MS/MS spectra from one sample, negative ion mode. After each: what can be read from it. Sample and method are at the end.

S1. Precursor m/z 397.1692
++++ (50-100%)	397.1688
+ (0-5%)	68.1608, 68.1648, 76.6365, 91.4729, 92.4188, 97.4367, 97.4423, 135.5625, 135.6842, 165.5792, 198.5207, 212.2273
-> Best ion formula, uncertain: C20H29O6S-. Another ion of the same compound would help confirm this. Eluted at 603 s. CE 30.

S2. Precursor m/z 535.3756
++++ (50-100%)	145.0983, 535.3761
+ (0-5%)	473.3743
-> [M-H]- of C30H52N2O6; a weak lead is Lys-CA, CC(CCC(=O)NC(CCCCN)C(=O)O)C1CCC2C3C(O)CC4CC(O)CCC4(C)C3CC(O)C12C or something close to it. Confidence 0.54. Eluted at 603 s. CE 30.
Candidates for C30H52N2O6 [M-H]-, with the chance of each: Lys-CA, CC(CCC(=O)NC(CCCCN)C(=O)O)C1CCC2C3C(O)CC4CC(O)CCC4(C)C3CC(O)C12C (13%); CC(CCC(=O)NCCCCC(N)C(=O)O)C1CCC2C3C(O)CC4CC(O)CCC4(C)C3CC(O)C12C (in silico) (3%); none of these (84%)
Annotated peaks: 535.3761 = C30H51N2O6- (precursor); 473.3743 = C29H49N2O3- (loss of CH2O3); 145.0983 = C6H13N2O2-

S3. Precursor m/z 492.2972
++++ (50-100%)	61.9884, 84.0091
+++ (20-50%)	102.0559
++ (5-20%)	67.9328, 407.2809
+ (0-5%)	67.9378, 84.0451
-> Best ion formula, uncertain: C27H42NO7-. This scan alone may not settle the call. Confidence 0.82. Eluted at 605 s. CE 30.
Annotated peaks: 407.2809 = C24H39O5- (loss of C3H3NO2); 102.0559 = C4H8NO2-; 84.0451 = C4H6NO-; 84.0091 = C3H2NO2-

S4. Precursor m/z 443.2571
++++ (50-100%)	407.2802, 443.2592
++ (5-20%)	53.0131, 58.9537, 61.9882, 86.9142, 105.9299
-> Tentatively cholic acid, CC(CCC(=O)O)C1CCC2C3C(O)CC4CC(O)CCC4(C)C3CC(O)C12C (C24H40O5, [M+Cl]-). Class: Steroids and steroid derivatives. Confidence 0.56. Eluted at 606 s. CE 30.
Candidates for C24H40O5 [M+Cl]-, with the chance of each: cholic acid, CC(CCC(=O)O)C1CCC2C3C(O)CC4CC(O)CCC4(C)C3CC(O)C12C (56%); Muricholic acid, CC(CCC(=O)O)C1CCC2C3C(O)C(O)C4CC(O)CCC4(C)C3CCC12C (9%); 1,3,12-Trihydroxycholan-24-oic acid, CC(CCC(=O)O)C1CCC2C3CCC4CC(O)CC(O)C4(C)C3CC(O)C12C (7%); none of these (28%)
Annotated peaks: 443.2592 = C24H40ClO5- (precursor); 407.2802 = C24H39O5- (loss of HCl)

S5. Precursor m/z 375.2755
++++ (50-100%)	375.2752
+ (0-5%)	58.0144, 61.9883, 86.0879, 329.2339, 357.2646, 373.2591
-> Ion formula C20H39O6-; adduct and structure open. Eluted at 607 s. CE 30.

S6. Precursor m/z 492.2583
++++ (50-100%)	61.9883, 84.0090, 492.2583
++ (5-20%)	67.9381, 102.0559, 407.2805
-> Best ion formula, uncertain: C24H39NNaO8-. Another ion of the same compound would help confirm this. Confidence 0.72. The spectrum may be mixed. Eluted at 607 s. CE 30.
Annotated peaks: 492.2583 = C24H39NNaO8- (precursor); 102.0559 = C4H8NO2-; 84.0090 = C3H2NO2-

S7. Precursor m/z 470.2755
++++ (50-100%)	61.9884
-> Best ion formula, uncertain: C24H40NO8-. This scan alone may not settle the call. Confidence 0.72. Eluted at 608 s. CE 30.

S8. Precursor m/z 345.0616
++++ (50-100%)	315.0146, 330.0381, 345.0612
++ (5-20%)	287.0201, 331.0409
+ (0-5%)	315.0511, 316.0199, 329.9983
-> [M-H]- of C17H14O8; a weak lead is Axillarin, COc1c(O)cc2oc(-c3ccc(O)c(O)c3)c(OC)c(=O)c2c1O or something close to it. Confidence 0.66. Eluted at 609 s. CE 30.
Annotated peaks: 345.0612 = C17H13O8- (precursor); 330.0381 = C16H10O8-•; 315.0511 = C16H11O7- (loss of CH2O)

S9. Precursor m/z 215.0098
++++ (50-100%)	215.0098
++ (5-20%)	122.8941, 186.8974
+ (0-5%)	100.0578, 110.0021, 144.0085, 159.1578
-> Likely inorganic or metal-containing ion. Confidence 0.80. Eluted at 609 s. CE 30.

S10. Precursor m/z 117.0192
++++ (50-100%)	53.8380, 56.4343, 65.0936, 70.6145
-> Best ion formula, uncertain: C4H5O4-. This scan alone may not settle the call. Some main peaks are unassigned, so the spectrum may be mixed. The spectrum may be mixed. Eluted at 609 s. CE 30.

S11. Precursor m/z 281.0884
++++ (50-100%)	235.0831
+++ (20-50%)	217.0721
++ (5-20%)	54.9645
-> Best ion formula, uncertain: C10H17O9-. This scan alone may not settle the call. Confidence 0.73. Eluted at 611 s. CE 30.
Annotated peaks: 235.0831 = C9H15O7- (loss of CH2O2); 217.0721 = C9H13O6- (loss of CH2O2 + H2O)

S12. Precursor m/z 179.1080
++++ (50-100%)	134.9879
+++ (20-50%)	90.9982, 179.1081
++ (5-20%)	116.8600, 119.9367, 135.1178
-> Best ion formula, uncertain: C11H15O2-. Some main peaks are unassigned, so the spectrum may be mixed. Eluted at 611 s. CE 30.

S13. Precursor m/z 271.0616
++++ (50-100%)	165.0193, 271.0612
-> Tentatively BIDD:ER0071, O=C1c2c(O)cc(O)cc2OCC1c1ccc(O)cc1 (C15H12O5, [M-H]-). Class: Isoflavonoids. Confidence 0.60. Eluted at 611 s. CE 30.
Candidates for C15H12O5 [M-H]-, with the chance of each: BIDD:ER0071, O=C1c2c(O)cc(O)cc2OCC1c1ccc(O)cc1 (60%); 8-Hydroxydihydrodaidzein, O=C1c2ccc(O)c(O)c2OCC1c1ccc(O)cc1 (4%); 5,7-dihydroxy-3-(4-hydroxyphenyl)-3,4-dihydrochromen-2-one, O=C1Oc2cc(O)cc(O)c2CC1c1ccc(O)cc1 (4%); 6-Hydroxydihydrodaidzein, O=C1c2cc(O)c(O)cc2OCC1c1ccc(O)cc1 (3%); none of these (29%)
Annotated peaks: 271.0612 = C15H11O5- (precursor); 165.0193 = C8H5O4-

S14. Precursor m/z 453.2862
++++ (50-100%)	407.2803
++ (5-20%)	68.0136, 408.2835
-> Ion formula C25H41O7-; adduct and structure open. Class: Steroids and steroid derivatives. This scan alone may not settle the call. Confidence 0.97. Eluted at 615 s. CE 30.
Annotated peaks: 407.2803 = C24H39O5- (loss of CH2O2)

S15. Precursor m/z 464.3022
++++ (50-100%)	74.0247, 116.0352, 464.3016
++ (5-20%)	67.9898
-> Likely formula C26H43NO6 ([M-H]-, ion C26H42NO6-). Class: Steroids and steroid derivatives. Confidence 0.99. Eluted at 616 s. CE 30.
Candidates for C26H43NO6 [M-H]-, with the chance of each: CC(C(O)CC(=O)NCC(=O)O)C1CCC2C3C(O)CC4CC(O)CCC4(C)C3CCC12C (in silico) (11%); none of these (89%)
Annotated peaks: 464.3016 = C26H42NO6- (precursor); 116.0352 = C4H6NO3-; 74.0247 = C2H4NO2-; 67.9898 = C3O2-•

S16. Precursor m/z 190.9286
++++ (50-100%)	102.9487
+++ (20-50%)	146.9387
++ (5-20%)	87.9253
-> Likely inorganic or metal-containing ion. Confidence 0.80. Eluted at 619 s. CE 30.

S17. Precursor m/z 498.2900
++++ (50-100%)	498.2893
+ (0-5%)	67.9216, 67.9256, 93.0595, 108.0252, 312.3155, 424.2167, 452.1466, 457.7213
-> Best ion formula, uncertain: C26H44NO6S-. This scan alone may not settle the call. Eluted at 620 s. CE 30.

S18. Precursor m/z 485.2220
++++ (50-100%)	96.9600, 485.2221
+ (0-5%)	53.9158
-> Likely formula C24H38O8S ([M-H]-, ion C24H37O8S-). Class: Steroids and steroid derivatives. Confidence 0.82. Eluted at 622 s. CE 30.
Candidates for C24H38O8S [M-H]-, with the chance of each: CC(CCC(=O)O)C1CCC2C3C(OS(=O)(=O)O)CC4CC(=O)CCC4(C)C3CC(O)C12C (23%); CC(CCC(=O)O)C1CCC2C3C(O)CC4CC(OS(=O)(=O)O)CCC4(C)C3CC(=O)C12C (in silico) (5%); none of these (72%)
Annotated peaks: 485.2221 = C24H37O8S- (precursor); 96.9600 = HO4S-

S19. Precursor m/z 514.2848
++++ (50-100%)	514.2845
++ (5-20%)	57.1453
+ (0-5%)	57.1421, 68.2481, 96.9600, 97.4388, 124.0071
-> Best ion formula, uncertain: C26H44NO7S-. This scan alone may not settle the call. Eluted at 628 s. CE 30.

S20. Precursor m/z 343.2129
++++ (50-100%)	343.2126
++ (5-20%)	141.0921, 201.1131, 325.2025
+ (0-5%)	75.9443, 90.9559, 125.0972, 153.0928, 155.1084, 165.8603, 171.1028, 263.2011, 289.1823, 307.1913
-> Tentatively the lipid FA 18:2;O4 (C18H32O6, [M-H]-). Confidence 0.63. Eluted at 628 s. CE 30.
Annotated peaks: 343.2126 = C18H31O6- (precursor); 325.2025 = C18H29O5- (loss of H2O); 307.1913 = C18H27O4- (loss of 2 H2O); 263.2011 = C17H27O2- (loss of CH4O4); 201.1131 = C10H17O4-; 171.1028 = C9H15O3-; 155.1084 = C9H15O2-; 153.0928 = C9H13O2-; 141.0921 = C8H13O2-; 125.0972 = C8H13O-

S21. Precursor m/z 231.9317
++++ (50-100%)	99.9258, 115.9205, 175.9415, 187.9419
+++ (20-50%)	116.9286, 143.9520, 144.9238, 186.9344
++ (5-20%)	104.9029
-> Likely inorganic or metal-containing ion. Confidence 0.80. Eluted at 640 s. CE 30.

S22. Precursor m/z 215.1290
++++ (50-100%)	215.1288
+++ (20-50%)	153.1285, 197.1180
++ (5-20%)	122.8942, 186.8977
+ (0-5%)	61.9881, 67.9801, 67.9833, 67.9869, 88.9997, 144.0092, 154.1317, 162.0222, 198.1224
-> Likely formula C11H20O4 ([M-H]-, ion C11H19O4-). Class: Fatty Acyls. This scan alone may not settle the call. Confidence 0.72. Eluted at 641 s. CE 30.
Candidates for C11H20O4 [M-H]-, with the chance of each: Undecanedioic acid, O=C(O)CCCCCCCCCC(=O)O (30%); none of these (70%)
Annotated peaks: 215.1288 = C11H19O4- (precursor); 197.1180 = C11H17O3- (loss of H2O); 153.1285 = C10H17O- (loss of CH2O3)

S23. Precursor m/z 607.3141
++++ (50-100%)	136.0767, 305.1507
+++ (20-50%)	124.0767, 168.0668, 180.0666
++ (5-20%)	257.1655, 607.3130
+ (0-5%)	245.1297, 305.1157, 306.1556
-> Likely formula C33H44N4O7 ([M-H]-, ion C33H43N4O7-). Class: Tetrapyrroles and derivatives. Confidence 0.86. Eluted at 646 s. CE 30.
Annotated peaks: 607.3130 = C33H43N4O7- (precursor); 305.1507 = C16H21N2O4-; 257.1655 = C16H21N2O-; 245.1297 = C14H17N2O2-; 180.0666 = C9H10NO3-; 168.0668 = C8H10NO3-; 136.0767 = C8H10NO-; 124.0767 = C7H10NO-

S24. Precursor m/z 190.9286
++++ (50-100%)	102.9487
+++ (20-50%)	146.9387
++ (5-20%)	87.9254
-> Likely inorganic or metal-containing ion. Confidence 0.80. Eluted at 651 s. CE 30.

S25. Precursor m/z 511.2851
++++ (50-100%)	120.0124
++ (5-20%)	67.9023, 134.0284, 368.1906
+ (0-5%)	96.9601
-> Formula candidates: C26H43N2O6S-, score 0.70. Top candidate: [M-H]- of C26H44N2O6S. Under C26H43N2O6S-: fragments: 368.1906 C19H30NO4S-, 134.0284 C4H8NO2S-, 120.0124 C3H6NO2S-, 96.9601 HO4S-. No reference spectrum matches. Eluted at 657 s. CE 30.

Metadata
MS platform: Thermo Scientific Q Exactive Plus
Accession: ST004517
